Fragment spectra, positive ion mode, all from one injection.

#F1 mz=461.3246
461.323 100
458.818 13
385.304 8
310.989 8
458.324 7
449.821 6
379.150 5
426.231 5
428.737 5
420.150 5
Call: Best ion formula, uncertain: C28H45O5+. A better scan would help confirm this. Retention 4.4 min.

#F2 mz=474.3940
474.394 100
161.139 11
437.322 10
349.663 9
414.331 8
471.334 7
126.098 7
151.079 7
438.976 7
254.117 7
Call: Best ion formula, uncertain: C30H52NO3+. A better scan would help confirm this. Retention 4.4 min.

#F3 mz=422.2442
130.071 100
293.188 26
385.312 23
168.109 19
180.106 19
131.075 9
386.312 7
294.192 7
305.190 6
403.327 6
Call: The ion is C25H32N3O3+. A better scan would help confirm this. Much of the strong signal is not assigned to this ion. Retention 4.4 min.

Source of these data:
Sample origin: Homo sapiens
Mass spectrometer: impact
Extract: ethanol-water (9:1)
Material: feces
Method: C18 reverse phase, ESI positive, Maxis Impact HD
Clinical group: healthy
Time: day 12
Dataset: Malawi Legume Study
Accession: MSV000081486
